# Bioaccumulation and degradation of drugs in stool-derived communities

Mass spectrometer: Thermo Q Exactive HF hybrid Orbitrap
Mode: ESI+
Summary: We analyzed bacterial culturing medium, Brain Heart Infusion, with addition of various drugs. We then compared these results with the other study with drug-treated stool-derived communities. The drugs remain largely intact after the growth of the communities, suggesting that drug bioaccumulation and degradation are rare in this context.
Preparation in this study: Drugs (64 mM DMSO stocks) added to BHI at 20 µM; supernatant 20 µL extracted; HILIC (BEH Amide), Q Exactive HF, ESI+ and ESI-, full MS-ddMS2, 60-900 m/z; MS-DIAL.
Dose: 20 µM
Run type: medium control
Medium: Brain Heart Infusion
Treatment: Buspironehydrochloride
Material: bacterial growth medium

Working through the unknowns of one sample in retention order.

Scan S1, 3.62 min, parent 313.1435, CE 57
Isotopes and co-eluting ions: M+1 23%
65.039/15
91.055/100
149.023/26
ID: Likely Benzyl butyl phthalate, CCCCOC(=O)c1ccccc1C(=O)OCc1ccccc1 or a close isomer (C19H20O4, [M+H]+). Likely class: Benzene and substituted derivatives. (p = 0.85).
Peaks: m/z 149.023 C8H5O3+; m/z 91.055 C7H7+; m/z 65.039 C5H5+
Chance of each structure for C19H20O4 [M+H]+: 85% Benzyl butyl phthalate, CCCCOC(=O)c1ccccc1C(=O)OCc1ccccc1; 15% not listed

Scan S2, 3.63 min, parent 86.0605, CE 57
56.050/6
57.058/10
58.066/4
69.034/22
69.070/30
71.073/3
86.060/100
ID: Ion C4H8NO+, likely [M+H]+ of C4H7NO; structure open. (p = 0.94) The spectrum may be mixed.
Peaks: m/z 86.060 C4H8NO+ precursor; m/z 69.034 C4H5O+ loss of NH3; m/z 58.066 C3H8N+ loss of CO; m/z 56.050 C3H6N+ loss of CH2O
Chance of each structure: 12% 2-Pyrrolidinone, OC1=NCCC1 as [M+H]+; 4% gamma-Aminobutyric acid, NCCCC(=O)O as [M+H-H2O]+; 84% not listed

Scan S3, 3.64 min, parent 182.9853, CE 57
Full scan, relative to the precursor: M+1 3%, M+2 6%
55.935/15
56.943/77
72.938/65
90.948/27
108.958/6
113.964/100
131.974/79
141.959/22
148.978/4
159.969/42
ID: Likely inorganic or metal-containing ion. (p = 0.80)

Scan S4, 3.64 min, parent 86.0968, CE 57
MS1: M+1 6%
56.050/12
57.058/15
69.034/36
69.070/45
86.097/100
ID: [M+H]+ of C5H11N; a weak lead is Piperidine, C1CCNCC1 or something close to it. (p = 0.58).
Peaks: m/z 86.097 C5H12N+ precursor; m/z 69.070 C5H9+ loss of NH3; m/z 56.050 C3H6N+ loss of C2H6
Chance of each structure for C5H11N [M+H]+: 36% Piperidine, C1CCNCC1; 3% 2-Methylpyrrolidine, CC1CCCN1; 61% not listed

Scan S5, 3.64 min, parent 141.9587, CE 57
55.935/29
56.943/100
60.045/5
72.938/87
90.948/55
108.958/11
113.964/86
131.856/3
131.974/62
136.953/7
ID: Likely inorganic or metal-containing ion. (p = 0.80)

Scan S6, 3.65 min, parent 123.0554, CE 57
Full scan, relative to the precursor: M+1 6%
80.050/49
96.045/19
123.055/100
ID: Likely Nicotinamide, NC(=O)c1cccnc1 (C6H6N2O, [M+H]+). Likely class: Pyridines and derivatives. (p = 0.88).
Peaks: m/z 123.055 C6H7N2O+ precursor; m/z 96.045 C5H6NO+ loss of HCN; m/z 80.050 C5H6N+ loss of HNCO
Chance of each structure for C6H6N2O [M+H]+: 88% Nicotinamide, NC(=O)c1cccnc1; 8% Isonicotinamide, NC(=O)c1ccncc1; 4% not listed

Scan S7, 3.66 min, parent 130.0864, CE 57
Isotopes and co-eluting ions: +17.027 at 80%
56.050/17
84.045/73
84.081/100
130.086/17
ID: Tentatively Pipecolic acid, O=C(O)C1CCCCN1 (C6H11NO2, [M+H]+). Likely class: Carboxylic acids and derivatives. (p = 0.70).
Peaks: m/z 130.086 C6H12NO2+ precursor; m/z 84.081 C5H10N+ loss of CH2O2; m/z 84.045 C4H6NO+ loss of C2H6O; m/z 56.050 C3H6N+ loss of C3H6O2
Chance of each structure for C6H11NO2 [M+H]+: 70% Pipecolic acid, O=C(O)C1CCCCN1; 30% not listed

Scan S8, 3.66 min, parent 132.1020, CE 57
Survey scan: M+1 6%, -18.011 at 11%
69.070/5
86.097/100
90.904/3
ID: Ion C6H14NO2+, likely [M+H]+ of C6H13NO2; structure open. Likely class: Carboxylic acids and derivatives. (p = 0.77).
Peaks: m/z 86.097 C5H12N+ loss of CH2O2; m/z 69.070 C5H9+ loss of CH5NO2
Chance of each structure for C6H13NO2 [M+H]+: 34% Leucine, CC(C)CC(N)C(=O)O; 7% Isoleucine, CCC(C)C(N)C(=O)O; 59% not listed

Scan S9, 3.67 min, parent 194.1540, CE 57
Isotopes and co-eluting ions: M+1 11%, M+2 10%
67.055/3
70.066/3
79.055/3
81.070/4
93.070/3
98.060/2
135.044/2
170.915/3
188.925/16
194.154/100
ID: Composition C12H20NO+; not identified further. (p = 0.99).
Peaks: m/z 194.154 C12H20NO+ precursor; m/z 98.060 C5H8NO+ loss of C7H12; m/z 93.070 C7H9+; m/z 81.070 C6H9+; m/z 79.055 C6H7+; m/z 70.066 C4H8N+; m/z 67.055 C5H7+

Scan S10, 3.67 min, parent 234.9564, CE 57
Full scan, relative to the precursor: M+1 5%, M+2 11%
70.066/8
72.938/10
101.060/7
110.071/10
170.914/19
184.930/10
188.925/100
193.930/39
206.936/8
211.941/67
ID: Likely inorganic or metal-containing ion. (p = 0.80)

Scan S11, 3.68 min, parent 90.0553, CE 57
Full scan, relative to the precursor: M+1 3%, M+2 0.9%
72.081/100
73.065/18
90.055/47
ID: Composition C3H8NO2+; not identified further. This scan alone may not settle the call. Some main peaks are unassigned, so the spectrum may be mixed.

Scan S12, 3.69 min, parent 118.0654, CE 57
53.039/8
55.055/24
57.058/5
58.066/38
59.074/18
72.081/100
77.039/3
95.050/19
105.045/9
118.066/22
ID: Composition C8H8N+; not identified further. The spectrum may be mixed.

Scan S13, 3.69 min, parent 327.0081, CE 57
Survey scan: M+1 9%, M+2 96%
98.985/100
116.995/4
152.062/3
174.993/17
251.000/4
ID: Ion formula probably C9H19Cl3O4P+.

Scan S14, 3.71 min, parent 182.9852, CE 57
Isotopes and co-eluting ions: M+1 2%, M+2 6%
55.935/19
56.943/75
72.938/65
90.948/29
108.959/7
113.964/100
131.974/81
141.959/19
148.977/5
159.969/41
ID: Likely inorganic or metal-containing ion. (p = 0.80)

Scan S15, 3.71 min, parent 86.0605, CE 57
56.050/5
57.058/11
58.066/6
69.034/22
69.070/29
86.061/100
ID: Ion C4H8NO+, likely [M+H]+ of C4H7NO; structure open. (p = 0.95) The spectrum may be mixed.
Peaks: m/z 86.061 C4H8NO+ precursor; m/z 69.034 C4H5O+ loss of NH3; m/z 58.066 C3H8N+ loss of CO; m/z 56.050 C3H6N+ loss of CH2O
Chance of each structure: 12% 2-Pyrrolidinone, OC1=NCCC1 as [M+H]+; 4% gamma-Aminobutyric acid, NCCCC(=O)O as [M+H-H2O]+; 84% not listed
